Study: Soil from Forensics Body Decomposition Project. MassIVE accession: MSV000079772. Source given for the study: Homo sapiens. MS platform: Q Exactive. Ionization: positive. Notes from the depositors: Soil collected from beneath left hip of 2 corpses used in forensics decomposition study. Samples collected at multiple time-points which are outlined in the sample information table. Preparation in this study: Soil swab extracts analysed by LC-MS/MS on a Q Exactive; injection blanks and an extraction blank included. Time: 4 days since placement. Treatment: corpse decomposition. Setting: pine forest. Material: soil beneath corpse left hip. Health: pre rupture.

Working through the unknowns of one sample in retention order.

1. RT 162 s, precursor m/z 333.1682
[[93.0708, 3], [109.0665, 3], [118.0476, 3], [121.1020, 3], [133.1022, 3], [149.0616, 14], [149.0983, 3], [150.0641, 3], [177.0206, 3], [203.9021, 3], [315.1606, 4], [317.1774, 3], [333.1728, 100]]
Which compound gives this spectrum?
By mass alone: 133.1022 C10H13+, 121.1020 C9H13+, 93.0708 C7H9+. No confident formula. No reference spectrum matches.

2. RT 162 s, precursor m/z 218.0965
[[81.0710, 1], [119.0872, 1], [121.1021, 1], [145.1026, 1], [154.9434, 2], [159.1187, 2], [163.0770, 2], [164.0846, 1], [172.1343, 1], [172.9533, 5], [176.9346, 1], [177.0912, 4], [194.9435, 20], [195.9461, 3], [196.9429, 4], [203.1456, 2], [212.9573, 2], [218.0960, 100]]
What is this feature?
By mass alone: 145.1026 C11H13+, 121.1021 C9H13+. No confident formula. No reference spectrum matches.

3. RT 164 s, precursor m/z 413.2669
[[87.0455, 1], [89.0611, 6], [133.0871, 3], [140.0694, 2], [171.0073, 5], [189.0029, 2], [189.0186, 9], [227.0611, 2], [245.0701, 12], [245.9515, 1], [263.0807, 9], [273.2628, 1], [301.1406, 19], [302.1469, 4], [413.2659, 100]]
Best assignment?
[M+Na]+ of C24H38O4; a weak lead is Dioctyl Phthalate, CCCCCCCCOC(=O)c1ccccc1C(=O)OCCCCCCCC or something close to it.

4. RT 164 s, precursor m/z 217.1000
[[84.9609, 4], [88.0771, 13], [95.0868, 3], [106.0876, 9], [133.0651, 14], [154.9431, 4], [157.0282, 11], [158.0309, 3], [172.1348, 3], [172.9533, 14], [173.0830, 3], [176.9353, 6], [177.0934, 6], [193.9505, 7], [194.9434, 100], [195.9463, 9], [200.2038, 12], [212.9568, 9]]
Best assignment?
By mass alone: 106.0876 C4H12NO2+, 88.0771 C4H10NO+. No confident formula. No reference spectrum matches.

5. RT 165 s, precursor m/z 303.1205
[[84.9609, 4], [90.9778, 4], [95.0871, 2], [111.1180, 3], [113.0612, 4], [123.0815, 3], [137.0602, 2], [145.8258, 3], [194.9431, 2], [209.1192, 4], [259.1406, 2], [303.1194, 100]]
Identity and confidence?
Tentative composition C15H20NaO5+. This scan alone may not settle the call.

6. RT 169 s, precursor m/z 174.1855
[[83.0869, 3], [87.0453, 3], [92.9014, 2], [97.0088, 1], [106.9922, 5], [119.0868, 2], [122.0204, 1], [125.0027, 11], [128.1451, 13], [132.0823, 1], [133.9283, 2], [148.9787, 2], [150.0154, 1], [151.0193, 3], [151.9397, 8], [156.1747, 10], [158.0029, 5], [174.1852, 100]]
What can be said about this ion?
C10H24NO+; most likely C10H23NO as [M+H]+. No structure assigned.

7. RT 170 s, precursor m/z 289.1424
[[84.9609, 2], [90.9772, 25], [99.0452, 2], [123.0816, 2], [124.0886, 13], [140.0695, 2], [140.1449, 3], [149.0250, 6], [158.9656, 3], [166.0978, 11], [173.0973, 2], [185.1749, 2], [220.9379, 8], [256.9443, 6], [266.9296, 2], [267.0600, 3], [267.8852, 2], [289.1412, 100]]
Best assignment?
Tentative composition C15H22NaO4+. This scan alone may not settle the call.

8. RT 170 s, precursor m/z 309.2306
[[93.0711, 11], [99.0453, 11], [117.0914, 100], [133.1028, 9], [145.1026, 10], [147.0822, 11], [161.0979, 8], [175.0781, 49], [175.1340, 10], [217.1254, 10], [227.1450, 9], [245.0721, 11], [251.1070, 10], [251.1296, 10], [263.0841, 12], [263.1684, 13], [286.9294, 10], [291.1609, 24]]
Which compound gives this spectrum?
By mass alone: 145.1026 C11H13+, 99.0453 C5H7O2+, 93.0711 C7H9+. No confident formula. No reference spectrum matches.

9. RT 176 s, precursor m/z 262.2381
[[84.9610, 7], [88.0772, 6], [90.9779, 2], [102.0928, 7] C5H12NO+, [105.0711, 2] C8H9+, [123.0820, 2], [131.0865, 2], [171.1190, 2], [200.2008, 39] C12H26NO+ (loss of C2H6O2), [201.2074, 6], [203.0709, 2], [217.1248, 2], [223.0976, 2], [240.9118, 3], [244.2295, 2] C14H30NO2+ (loss of H2O), [245.1199, 3], [256.9421, 3], [262.2376, 100] C14H32NO3+ (precursor)]
What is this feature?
Tentative composition C14H32NO3+. (p = 0.61)

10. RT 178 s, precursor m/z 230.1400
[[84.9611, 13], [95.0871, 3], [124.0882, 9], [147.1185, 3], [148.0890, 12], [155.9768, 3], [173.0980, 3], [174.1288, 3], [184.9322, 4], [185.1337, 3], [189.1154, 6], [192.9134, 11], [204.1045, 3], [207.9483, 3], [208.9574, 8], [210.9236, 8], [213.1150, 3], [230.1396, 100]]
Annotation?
Tentative composition C12H16N5+. This ion alone may not settle the call.

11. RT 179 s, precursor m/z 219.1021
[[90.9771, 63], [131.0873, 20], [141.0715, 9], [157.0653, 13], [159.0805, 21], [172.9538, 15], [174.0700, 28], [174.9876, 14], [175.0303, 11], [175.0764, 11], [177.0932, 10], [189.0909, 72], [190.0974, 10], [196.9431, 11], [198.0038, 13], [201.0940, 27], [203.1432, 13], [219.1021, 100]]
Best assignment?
Ion formula C13H15O3+; adduct and structure open. This scan alone may not settle the call.

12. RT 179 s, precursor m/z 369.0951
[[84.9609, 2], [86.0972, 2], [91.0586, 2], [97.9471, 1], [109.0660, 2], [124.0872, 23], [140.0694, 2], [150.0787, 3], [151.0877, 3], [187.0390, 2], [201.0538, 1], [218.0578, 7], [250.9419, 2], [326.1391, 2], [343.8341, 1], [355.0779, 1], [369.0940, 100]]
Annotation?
By mass alone: 109.0660 C7H9O+, 86.0972 C5H12N+. No confident formula. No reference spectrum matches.

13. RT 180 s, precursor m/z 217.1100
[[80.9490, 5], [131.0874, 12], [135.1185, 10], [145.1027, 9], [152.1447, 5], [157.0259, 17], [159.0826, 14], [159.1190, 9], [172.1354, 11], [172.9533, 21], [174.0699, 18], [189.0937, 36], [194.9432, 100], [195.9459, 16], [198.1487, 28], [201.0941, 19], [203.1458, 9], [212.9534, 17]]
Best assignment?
By mass alone: 152.1447 C10H18N+, 145.1027 C11H13+. No confident formula. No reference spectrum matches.

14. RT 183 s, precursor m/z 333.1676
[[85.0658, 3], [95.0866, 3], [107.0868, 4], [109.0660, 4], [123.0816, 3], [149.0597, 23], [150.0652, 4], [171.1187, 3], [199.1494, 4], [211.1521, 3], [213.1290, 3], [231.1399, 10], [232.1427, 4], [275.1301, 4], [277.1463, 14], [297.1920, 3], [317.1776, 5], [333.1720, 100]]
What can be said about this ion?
Neutral losses: HCl to 297.1920. By mass alone: 123.0816 C8H11O+, 109.0660 C7H9O+, 107.0868 C8H11+, 95.0866 C7H11+, 85.0658 C5H9O+. No confident formula. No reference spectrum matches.

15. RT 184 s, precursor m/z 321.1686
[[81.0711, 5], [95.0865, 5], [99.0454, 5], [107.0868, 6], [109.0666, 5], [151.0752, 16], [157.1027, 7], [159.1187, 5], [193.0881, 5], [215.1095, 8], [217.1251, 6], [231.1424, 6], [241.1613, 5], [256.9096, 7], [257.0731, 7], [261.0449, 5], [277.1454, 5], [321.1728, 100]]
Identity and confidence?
Tentative composition C18H25O5+. This scan alone may not settle the call.
